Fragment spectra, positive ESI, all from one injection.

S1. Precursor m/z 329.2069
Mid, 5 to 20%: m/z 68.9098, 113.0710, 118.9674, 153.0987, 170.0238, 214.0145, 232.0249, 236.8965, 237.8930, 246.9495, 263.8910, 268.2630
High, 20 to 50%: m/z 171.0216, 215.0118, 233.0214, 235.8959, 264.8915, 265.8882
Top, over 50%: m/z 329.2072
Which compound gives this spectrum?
The ion is C19H30NaO3+. Another ion of the same compound would help confirm this. Much of the strong signal is not assigned to this ion. Retention 7.9 min.

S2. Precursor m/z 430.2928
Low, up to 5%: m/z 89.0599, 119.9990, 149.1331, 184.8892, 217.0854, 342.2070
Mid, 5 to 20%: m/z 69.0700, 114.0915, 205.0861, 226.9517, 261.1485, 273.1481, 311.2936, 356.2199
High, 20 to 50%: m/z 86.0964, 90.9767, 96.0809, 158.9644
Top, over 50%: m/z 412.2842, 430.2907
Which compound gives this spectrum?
Mass differences fit H2O to 412.2842. By mass alone: 114.0915 C6H12NO+, 96.0809 C6H10N+, 89.0599 C4H9O2+, 86.0964 C5H12N+, 69.0700 C5H9+. Commonly read as 86.0964 (leucine or isoleucine immonium), though other structures fit. Retention 7.9 min.

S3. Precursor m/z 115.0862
Low, up to 5%: m/z 56.0498 [C3H6N+ loss of C2H5NO]
Mid, 5 to 20%: m/z 87.0916 [C4H11N2+ loss of CO]
High, 20 to 50%: m/z 58.0654 [C3H8N+ loss of C2H3NO]
Top, over 50%: m/z 115.0865 [precursor]
Best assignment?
Ion C5H11N2O+, likely [M+H]+ of C5H10N2O; structure open. Retention 8.0 min.
Possible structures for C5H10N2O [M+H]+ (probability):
- 1,3-Dimethyl-2-imidazolidinone, CN1CCN(C)C1=O 0.34
- 1-methylpiperazin-2-one, CN1CCNCC1=O 0.07
- other 0.59

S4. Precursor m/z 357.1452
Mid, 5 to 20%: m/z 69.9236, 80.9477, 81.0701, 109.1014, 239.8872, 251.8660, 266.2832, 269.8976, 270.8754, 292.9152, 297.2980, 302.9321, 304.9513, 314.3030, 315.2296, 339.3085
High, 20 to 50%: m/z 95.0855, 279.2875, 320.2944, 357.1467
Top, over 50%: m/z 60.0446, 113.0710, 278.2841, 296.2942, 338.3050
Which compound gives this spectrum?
By mass alone: 113.0710 C5H9N2O+, 109.1014 C8H13+, 95.0855 C7H11+, 81.0701 C6H9+, 60.0446 C2H6NO+. Retention 8.0 min.

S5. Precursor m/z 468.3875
Low, up to 5%: m/z 113.1437, 180.2292, 199.1358, 239.1485 [C10H23O6+], 413.4034, 461.2831
Mid, 5 to 20%: m/z 177.1118, 283.1738
Top, over 50%: m/z 89.0596, 133.0858
Annotation?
Ion C24H54NO7+, likely [M+NH4]+ of C24H50O7; structure open. Class: Organooxygen compounds. Retention 8.0 min.
Possible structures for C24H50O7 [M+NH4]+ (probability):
- Hexaethylene glycol monododecyl ether, CCCCCCCCCCCCOCCOCCOCCOCCOCCOCCO 0.15
- CCCCCCCCCCC(C)OCCOCCOCCOCCOCCOCCO (in silico) 0.05
- CCCCCCCC(CCCC)OCCOCCOCCOCCOCCOCCO 0.04
- other 0.76

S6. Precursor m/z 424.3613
Low, up to 5%: m/z 57.0702, 80.9480, 95.0856, 195.1233, 201.8499, 286.2379, 327.0788
Mid, 5 to 20%: m/z 151.0966 [C6H15O4+], 177.1116, 357.1470
High, 20 to 50%: m/z 239.1485 [C10H23O6+ loss of C12H27N]
Top, over 50%: m/z 89.0596, 133.0860
Which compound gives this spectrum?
Likely Laureth-5, CCCCCCCCCCCCOCCOCCOCCOCCOCCO or a close isomer (C22H46O6, [M+NH4]+). Retention 8.0 min.
Possible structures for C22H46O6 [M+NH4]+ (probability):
- Laureth-5, CCCCCCCCCCCCOCCOCCOCCOCCOCCO 0.48
- CCCCCCCCCCC(C)OCCOCCOCCOCCOCCO 0.17
- CCCCCCCCCC(CC)OCCOCCOCCOCCOCCO 0.09
- CCCCCCCC(CCCC)OCCOCCOCCOCCOCCO 0.04
- other 0.22

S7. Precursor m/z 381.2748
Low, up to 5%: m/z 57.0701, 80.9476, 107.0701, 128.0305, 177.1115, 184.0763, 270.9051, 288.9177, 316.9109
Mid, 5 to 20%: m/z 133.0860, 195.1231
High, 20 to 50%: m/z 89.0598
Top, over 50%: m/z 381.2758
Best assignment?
Tentative formulas, best first: C19H42O5P+, score 0.53. Top candidate: [M+H]+ of C19H41O5P. By mass alone: 133.0860 C6H13O3+, 107.0701 C4H11O3+, 89.0598 C4H9O2+, 57.0701 C4H9+. Commonly read as 133.0860 (polyethylene glycol unit), 89.0598 (polyethylene glycol unit), though other structures fit. Retention 8.1 min.

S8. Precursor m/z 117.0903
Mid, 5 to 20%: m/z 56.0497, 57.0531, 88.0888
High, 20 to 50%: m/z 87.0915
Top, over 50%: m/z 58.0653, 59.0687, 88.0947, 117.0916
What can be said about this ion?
Best ion formula, uncertain: C6H13O2+. Possibly formed in the source. Retention 8.1 min.

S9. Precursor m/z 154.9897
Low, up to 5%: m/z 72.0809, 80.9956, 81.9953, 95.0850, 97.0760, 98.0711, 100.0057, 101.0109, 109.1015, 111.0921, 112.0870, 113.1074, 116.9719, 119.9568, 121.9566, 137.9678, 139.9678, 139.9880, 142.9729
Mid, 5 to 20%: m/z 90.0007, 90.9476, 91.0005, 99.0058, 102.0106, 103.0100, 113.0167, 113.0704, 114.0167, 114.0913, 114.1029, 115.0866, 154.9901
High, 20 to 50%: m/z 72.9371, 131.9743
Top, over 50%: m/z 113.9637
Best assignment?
Reads as iron adduct ion (FeC4H7N2O+). Retention 8.1 min.

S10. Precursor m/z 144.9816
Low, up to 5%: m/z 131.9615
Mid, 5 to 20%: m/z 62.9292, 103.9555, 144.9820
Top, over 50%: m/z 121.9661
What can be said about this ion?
Likely inorganic or metal-containing ion. Retention 8.1 min.

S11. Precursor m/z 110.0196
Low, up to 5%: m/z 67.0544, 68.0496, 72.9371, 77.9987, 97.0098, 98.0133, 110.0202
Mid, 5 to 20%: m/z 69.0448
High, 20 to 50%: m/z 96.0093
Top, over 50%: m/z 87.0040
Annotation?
Reads as magnesium adduct ion (MgC2H4N3O+). This scan alone may not settle the call. Retention 8.1 min.

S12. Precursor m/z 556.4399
Low, up to 5%: m/z 69.0692, 73.0650, 105.9250, 117.0908, 158.9645
Mid, 5 to 20%: m/z 71.0856 [C5H11+], 80.9478, 85.1012 [C6H13+], 177.1131
High, 20 to 50%: m/z 57.0703 [C4H9+]
Top, over 50%: m/z 89.0597 [C4H9O2+], 133.0860 [C6H13O3+]
Annotation?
Likely Octaethylene glycol monododecyl ether, CCCCCCCCCCCCOCCOCCOCCOCCOCCOCCOCCOCCO or a close isomer (C28H58O9, [M+NH4]+). Retention 8.1 min.
Possible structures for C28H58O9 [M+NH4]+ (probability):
- Octaethylene glycol monododecyl ether, CCCCCCCCCCCCOCCOCCOCCOCCOCCOCCOCCOCCO 0.74
- other 0.26

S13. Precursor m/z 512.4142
Low, up to 5%: m/z 77.9318, 123.9127, 280.0843, 306.2394, 396.0631, 448.4012
Mid, 5 to 20%: m/z 57.0703 [C4H9+], 71.0856 [C5H11+], 85.1013 [C6H13+], 90.9766, 177.1121 [C8H17O4+]
High, 20 to 50%: m/z 133.0857 [C6H13O3+]
Top, over 50%: m/z 89.0597 [C4H9O2+]
Annotation?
[M+NH4]+ of C26H54O8; a weak lead is Dodecylheptaglycol, CCCCCCCCCCCCOCCOCCOCCOCCOCCOCCOCCO or something close to it. Class: Organooxygen compounds. Retention 8.1 min.
Possible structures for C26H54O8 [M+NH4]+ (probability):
- Dodecylheptaglycol, CCCCCCCCCCCCOCCOCCOCCOCCOCCOCCOCCO 0.51
- other 0.49

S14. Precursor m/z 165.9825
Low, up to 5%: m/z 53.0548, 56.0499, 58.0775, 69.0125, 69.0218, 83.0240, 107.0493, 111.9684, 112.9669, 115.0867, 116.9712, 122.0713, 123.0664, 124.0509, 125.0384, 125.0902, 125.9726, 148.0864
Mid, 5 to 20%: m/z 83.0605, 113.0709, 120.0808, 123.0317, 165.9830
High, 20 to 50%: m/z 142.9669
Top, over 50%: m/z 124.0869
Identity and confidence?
Likely inorganic or metal-containing ion. This scan alone may not settle the call. Retention 8.1 min.

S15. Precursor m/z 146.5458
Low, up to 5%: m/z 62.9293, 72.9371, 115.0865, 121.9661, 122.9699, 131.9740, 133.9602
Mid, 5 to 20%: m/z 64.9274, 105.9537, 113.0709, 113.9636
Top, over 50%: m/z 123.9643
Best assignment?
Likely inorganic or metal-containing ion. Retention 8.1 min.

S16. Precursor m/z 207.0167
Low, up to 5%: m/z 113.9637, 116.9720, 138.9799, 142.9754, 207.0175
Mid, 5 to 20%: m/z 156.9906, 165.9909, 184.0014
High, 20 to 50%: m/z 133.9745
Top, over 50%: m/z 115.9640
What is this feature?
Likely inorganic or metal-containing ion. Retention 8.2 min.

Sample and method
Source: Mandrillus sphinx
Instrument: Q Exactive
Extract: 50% methanol
Material: feces
Method: LC-MS/MS, Q Exactive, DDA
Project: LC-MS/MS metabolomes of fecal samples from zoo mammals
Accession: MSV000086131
